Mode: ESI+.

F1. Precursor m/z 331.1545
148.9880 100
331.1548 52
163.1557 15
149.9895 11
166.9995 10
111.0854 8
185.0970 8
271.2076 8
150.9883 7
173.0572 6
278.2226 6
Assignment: [M+Na]+ of C14H28O5S; a weak lead is 2-dodecanoyloxyethanesulfonic acid, CCCCCCCCCCCC(=O)OCCS(=O)(=O)O or something close to it. Retention 302 s.
Ranked candidates for C14H28O5S [M+Na]+: 2-dodecanoyloxyethanesulfonic acid, CCCCCCCCCCCC(=O)OCCS(=O)(=O)O, p=0.57; other, p=0.43

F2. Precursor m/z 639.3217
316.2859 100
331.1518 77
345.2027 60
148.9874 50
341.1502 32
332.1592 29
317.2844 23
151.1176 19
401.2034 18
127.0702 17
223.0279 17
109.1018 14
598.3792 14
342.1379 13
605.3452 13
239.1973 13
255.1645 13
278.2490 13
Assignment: Tentative composition C28H56NaO10S2+. A better scan would help confirm this. Retention 303 s.

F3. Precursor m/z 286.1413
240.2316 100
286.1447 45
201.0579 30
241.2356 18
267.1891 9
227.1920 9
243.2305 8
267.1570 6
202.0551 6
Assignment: Composition C17H20NO3+; not identified further. A better scan would help confirm this. Retention 304 s.

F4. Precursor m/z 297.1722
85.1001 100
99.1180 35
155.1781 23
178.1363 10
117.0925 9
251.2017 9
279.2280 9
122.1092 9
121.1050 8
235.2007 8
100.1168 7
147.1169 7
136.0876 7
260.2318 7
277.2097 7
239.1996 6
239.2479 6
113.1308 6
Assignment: By mass alone: 155.1781 C11H23+, 99.1180 C7H15+, 85.1001 C6H13+. Formula candidates: C16H26ClN2O+ 0.20. Retention 304 s.

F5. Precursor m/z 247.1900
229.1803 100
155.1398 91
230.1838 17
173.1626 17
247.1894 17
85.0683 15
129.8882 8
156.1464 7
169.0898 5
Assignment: Mass differences fit H2O to 229.1803. Composition C13H27O4+; not identified further. A better scan would help confirm this. Much of the strong signal is not assigned to this ion. Retention 304 s.

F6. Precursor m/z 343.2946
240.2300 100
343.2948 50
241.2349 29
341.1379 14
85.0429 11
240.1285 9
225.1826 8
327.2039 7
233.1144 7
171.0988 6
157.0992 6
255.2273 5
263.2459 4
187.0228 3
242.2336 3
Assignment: Composition C19H39N2O3+; not identified further. A better scan would help confirm this. Retention 305 s.

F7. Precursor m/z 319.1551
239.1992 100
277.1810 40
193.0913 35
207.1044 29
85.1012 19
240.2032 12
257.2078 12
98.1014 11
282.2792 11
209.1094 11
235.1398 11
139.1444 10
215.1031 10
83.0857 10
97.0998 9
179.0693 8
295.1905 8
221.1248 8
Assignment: Mass differences fit SO3 to 239.1992. By mass alone: 97.0998 C7H13+, 85.1012 C6H13+, 83.0857 C6H11+. Retention 306 s.

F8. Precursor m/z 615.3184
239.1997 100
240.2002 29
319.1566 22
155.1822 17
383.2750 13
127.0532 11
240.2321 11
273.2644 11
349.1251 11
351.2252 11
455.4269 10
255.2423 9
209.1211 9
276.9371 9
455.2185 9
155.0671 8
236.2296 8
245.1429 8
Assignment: Tentative composition C26H56NaO10S2+. A better scan would help confirm this. Retention 307 s.

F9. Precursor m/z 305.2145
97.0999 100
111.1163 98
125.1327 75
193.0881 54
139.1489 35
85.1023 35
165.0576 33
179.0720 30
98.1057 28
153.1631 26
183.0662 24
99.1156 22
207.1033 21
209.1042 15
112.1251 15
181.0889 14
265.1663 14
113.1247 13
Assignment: By mass alone: 125.1327 C9H17+, 111.1163 C8H15+, 97.0999 C7H13+. Formula candidates: C16H33O3S+ 0.75. If right, neutral C16H32O3S, [M+H]+. Retention 307 s.

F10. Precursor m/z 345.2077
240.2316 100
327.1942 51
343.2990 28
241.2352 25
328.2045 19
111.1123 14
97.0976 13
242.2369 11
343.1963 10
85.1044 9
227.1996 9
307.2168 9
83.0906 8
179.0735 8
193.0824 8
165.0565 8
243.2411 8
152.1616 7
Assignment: Tentative composition C21H29O4+. A better scan would help confirm this. Much of the strong signal is not assigned to this ion. Retention 307 s.

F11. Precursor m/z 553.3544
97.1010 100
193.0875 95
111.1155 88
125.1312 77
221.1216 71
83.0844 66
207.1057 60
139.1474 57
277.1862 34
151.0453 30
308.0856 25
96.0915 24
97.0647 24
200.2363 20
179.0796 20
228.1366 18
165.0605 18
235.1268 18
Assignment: By mass alone: 125.1312 C9H17+, 111.1155 C8H15+, 97.1010 C7H13+. Retention 308 s.

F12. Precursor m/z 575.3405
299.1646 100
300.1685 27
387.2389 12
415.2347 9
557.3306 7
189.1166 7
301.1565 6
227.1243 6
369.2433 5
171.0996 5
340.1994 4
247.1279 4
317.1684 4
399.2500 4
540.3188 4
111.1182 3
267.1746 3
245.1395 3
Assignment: Composition C29H51O11+; not identified further. A better scan would help confirm this. Retention 309 s.

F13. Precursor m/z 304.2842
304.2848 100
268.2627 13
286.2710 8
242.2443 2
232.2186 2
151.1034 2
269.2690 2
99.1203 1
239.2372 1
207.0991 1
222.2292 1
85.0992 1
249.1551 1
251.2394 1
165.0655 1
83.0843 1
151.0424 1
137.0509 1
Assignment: Mass differences fit 2 H2O to 268.2627. Tentative composition C17H38NO3+. Retention 310 s.

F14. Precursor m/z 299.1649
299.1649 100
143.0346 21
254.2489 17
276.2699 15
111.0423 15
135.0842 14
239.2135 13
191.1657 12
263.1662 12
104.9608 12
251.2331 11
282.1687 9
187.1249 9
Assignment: Tentative composition C19H23O3+. A better scan would help confirm this. Retention 310 s.

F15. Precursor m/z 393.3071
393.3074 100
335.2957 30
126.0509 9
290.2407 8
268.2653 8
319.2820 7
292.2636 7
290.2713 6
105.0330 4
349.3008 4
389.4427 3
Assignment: Tentative composition C21H42N2NaO3+. A better scan would help confirm this. Retention 315 s.

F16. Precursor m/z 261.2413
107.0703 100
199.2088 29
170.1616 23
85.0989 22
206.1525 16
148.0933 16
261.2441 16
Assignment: Composition C15H33O3+; not identified further. A better scan would help confirm this. Retention 318 s.

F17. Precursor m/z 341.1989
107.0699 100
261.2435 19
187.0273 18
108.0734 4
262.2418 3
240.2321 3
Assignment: Mass differences fit SO3 to 261.2435. [M+H]+ of C15H32O6S; a weak lead is 2-(2-undecoxyethoxy)ethyl hydrogen sulfate, CCCCCCCCCCCOCCOCCOS(=O)(=O)O or something close to it. Class: Organic sulfuric acids and derivatives. Retention 318 s.
Ranked candidates for C15H32O6S [M+H]+: 2-(2-undecoxyethoxy)ethyl hydrogen sulfate, CCCCCCCCCCCOCCOCCOS(=O)(=O)O, p=0.59; other, p=0.41

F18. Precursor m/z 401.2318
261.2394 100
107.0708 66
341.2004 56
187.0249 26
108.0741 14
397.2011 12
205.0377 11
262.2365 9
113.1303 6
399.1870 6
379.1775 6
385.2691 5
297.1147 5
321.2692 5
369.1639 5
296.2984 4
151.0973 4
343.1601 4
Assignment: Tentative composition C24H33O5+. A better scan would help confirm this. Much of the strong signal is not assigned to this ion. Retention 319 s.

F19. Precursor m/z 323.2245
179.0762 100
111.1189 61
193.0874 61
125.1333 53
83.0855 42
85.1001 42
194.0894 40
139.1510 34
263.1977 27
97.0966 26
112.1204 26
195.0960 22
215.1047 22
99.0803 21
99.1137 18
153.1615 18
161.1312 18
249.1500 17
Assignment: By mass alone: 125.1333 C9H17+, 85.1001 C6H13+, 83.0855 C6H11+. Retention 320 s.

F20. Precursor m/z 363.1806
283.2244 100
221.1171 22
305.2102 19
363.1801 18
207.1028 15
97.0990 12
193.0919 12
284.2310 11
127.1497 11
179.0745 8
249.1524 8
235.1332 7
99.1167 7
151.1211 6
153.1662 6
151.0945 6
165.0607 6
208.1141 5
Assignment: Mass differences fit SO3 to 283.2244. Tentative composition C15H32NaO6S+. A better scan would help confirm this. Retention 320 s.

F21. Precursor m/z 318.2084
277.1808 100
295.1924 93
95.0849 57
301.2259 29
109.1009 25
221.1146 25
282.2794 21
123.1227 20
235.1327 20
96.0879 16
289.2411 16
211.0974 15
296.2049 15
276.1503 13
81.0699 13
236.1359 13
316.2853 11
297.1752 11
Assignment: Tentative composition C16H32NO3S+. A better scan would help confirm this. Retention 322 s.

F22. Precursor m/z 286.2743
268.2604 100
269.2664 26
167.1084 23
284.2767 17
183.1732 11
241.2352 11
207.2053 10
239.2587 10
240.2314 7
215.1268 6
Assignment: Ion C17H36NO2+, likely [M+H]+ of C17H35NO2; structure open. Retention 324 s.

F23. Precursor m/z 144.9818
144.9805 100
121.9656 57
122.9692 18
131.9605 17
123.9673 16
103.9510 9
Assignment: Likely inorganic or metal-containing ion. Retention 326 s.

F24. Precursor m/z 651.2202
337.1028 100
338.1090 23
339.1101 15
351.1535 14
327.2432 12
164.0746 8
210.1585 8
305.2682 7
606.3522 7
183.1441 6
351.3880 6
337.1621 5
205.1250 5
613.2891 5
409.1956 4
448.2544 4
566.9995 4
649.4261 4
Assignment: Tentative composition C36H36NaO10+. A better scan would help confirm this. Retention 329 s.

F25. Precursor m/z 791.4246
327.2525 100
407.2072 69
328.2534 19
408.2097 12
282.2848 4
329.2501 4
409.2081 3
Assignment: Tentative composition C34H72NaO14S2+. Retention 329 s.

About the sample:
Sample origin: Homo sapiens
Instrument: maXis
Preparation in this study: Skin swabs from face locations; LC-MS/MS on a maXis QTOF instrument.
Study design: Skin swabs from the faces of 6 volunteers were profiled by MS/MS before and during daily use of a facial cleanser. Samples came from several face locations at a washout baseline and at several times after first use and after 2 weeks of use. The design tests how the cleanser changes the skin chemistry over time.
Sample metadata: time: day 14, 0 hours after use; material: facial skin swab; treatment: Colgate facial cleanser
Project: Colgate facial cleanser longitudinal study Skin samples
